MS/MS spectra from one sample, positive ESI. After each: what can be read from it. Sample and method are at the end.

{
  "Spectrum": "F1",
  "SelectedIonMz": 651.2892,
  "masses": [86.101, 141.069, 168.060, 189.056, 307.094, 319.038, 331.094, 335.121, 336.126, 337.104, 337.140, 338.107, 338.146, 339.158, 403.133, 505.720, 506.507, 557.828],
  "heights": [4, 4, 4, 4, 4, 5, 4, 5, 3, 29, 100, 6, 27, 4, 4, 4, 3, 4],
  "annotation": ["", "", "", "", "", "", "", "", "", "", "C19H22NaO4+", "", "", "", "C26H20NaO3+", "", "", ""]
}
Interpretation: Tentative composition C38H44NaO8+. A better scan would help confirm this. It comes off at 289 s.

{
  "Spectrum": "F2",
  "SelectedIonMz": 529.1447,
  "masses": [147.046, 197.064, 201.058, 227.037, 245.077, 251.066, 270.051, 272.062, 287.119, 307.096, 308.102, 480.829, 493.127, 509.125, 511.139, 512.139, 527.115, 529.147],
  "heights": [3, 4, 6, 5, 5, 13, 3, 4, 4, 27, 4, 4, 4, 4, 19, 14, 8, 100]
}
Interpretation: Neutral losses: H2O to 511.139, 2 H2O to 493.127. No formula scored well. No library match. It comes off at 277 s.

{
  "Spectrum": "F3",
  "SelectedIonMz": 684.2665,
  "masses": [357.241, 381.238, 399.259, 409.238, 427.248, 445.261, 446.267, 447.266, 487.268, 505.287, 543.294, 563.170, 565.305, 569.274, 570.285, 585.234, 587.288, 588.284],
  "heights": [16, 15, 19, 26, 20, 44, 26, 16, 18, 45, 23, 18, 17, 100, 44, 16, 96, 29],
  "annotation": ["", "", "", "", "", "", "", "", "", "", "C29H44NaO8+", "", "C28H46NaO10+", "C27H46NaO9S+", "", "", "", ""]
}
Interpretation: Tentative composition C30H47NNaO13S+. This ion alone may not settle the call. It comes off at 193 s.

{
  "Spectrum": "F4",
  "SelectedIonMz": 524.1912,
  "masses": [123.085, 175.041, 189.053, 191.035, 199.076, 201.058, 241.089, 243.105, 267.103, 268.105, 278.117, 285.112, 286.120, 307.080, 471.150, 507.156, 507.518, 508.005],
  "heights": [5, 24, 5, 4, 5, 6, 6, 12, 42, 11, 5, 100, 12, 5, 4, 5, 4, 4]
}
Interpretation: Ranked ion formulas (unconfirmed): C28H30NO9+ (score 0.31, explains 86%). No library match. It comes off at 278 s.

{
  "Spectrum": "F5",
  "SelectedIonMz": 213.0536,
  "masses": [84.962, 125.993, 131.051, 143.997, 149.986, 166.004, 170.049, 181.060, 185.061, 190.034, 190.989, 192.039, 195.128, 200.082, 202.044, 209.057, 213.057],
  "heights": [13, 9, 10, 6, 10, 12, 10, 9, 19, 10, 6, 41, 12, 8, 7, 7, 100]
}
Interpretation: Neutral losses: CO to 185.061, HNCO to 170.049. No formula scored well. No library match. It comes off at 190 s.

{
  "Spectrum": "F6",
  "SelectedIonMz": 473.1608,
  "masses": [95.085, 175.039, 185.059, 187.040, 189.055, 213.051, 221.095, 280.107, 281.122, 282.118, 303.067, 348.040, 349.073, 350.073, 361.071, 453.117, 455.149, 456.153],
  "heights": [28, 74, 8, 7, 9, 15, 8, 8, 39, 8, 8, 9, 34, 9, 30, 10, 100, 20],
  "annotation": ["C7H11+", "C10H7O3+", "C12H9O2+", "C11H7O3+", "C11H9O3+", "", "", "", "", "", "C19H11O4+", "", "C20H13O6+", "", "C21H13O6+", "", "C28H23O6+ loss of H2O", ""]
}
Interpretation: Tentative composition C28H25O7+. It comes off at 264 s.
Candidates for C28H24O7 [M+H]+, with the chance of each: CC1=CC2c3c(ccc4ccc(=O)oc34)OC(C(O)c3c(O)ccc4ccc(=O)oc34)C2(C)CC1: 0.29; other: 0.71

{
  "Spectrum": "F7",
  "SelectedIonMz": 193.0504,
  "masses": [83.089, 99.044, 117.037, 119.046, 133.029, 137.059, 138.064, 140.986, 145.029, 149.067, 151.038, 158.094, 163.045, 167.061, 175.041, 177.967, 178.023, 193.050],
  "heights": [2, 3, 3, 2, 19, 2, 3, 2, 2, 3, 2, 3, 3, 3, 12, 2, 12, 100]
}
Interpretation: Composition C10H9O4+; not identified further. Possibly formed in the source. It comes off at 101 s.

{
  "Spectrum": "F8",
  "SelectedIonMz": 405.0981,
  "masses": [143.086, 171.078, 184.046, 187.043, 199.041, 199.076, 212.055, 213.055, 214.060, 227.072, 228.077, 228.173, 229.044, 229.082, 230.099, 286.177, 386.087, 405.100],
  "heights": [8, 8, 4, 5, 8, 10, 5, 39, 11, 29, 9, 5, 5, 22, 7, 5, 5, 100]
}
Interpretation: Low-mass fragments fit 143.086 C11H11+. No formula scored well. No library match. It comes off at 301 s.

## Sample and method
Sample origin: Citrus sinensis
Instrument: maXis 4G
Preparation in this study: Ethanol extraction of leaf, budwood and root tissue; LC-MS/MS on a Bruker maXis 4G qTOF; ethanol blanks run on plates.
Strain: Ruby Red scion
Setting: orchard grove
Material: Roots
Disease rating: 2
Extract: ethanol
Health: Survivor
Genotype: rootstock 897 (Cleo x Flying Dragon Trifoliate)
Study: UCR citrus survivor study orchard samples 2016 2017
